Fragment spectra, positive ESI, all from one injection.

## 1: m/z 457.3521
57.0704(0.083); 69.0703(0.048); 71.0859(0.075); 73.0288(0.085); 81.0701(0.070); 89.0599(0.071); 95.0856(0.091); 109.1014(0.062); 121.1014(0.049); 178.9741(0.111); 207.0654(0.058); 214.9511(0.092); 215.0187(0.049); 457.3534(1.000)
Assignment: Fragments with one fitting formula: 121.1014 C9H13+, 109.1014 C8H13+, 95.0856 C7H11+, 89.0599 C4H9O2+, 81.0701 C6H9+, 73.0288 C3H5O2+, 71.0859 C5H11+, 69.0703 C5H9+, 57.0704 C4H9+. Possible markers: 89.0599 (polyethylene glycol unit). Eluted at 4.9 min.

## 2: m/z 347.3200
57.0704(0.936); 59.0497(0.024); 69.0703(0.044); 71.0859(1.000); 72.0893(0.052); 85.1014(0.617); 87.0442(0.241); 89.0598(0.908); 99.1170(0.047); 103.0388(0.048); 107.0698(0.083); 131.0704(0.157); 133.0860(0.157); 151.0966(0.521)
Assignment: Fragments with one fitting formula: 107.0698 C4H11O3+, 89.0598 C4H9O2+, 87.0442 C4H7O2+, 85.1014 C6H13+, 71.0859 C5H11+, 57.0704 C4H9+. Possible markers: 89.0598 (polyethylene glycol unit). Eluted at 4.9 min.

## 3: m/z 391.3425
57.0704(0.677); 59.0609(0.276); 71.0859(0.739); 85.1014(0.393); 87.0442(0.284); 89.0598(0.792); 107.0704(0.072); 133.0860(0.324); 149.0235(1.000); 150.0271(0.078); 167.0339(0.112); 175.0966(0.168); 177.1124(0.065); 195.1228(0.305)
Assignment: Likely formula C22H46O5 ([M+H]+, ion C22H47O5+). Eluted at 4.9 min.
Structure candidates for C22H46O5 [M+H]+, most likely first: 2-[2-[2-(2-tetradecoxyethoxy)ethoxy]ethoxy]ethanol, CCCCCCCCCCCCCCOCCOCCOCCOCCO: 0.46; other: 0.54
Annotated peaks: m/z 195.1228 C8H19O5+; m/z 175.0966 C8H15O4+; m/z 107.0704 C4H11O3+; m/z 87.0442 C4H7O2+; m/z 85.1014 C6H13+; m/z 71.0859 C5H11+; m/z 57.0704 C4H9+

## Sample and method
Source: Homo sapiens
Instrument: Q Exactive
Extract: ethanol-water (9:1)
Time: day 2
Material: arm skin swab
Method: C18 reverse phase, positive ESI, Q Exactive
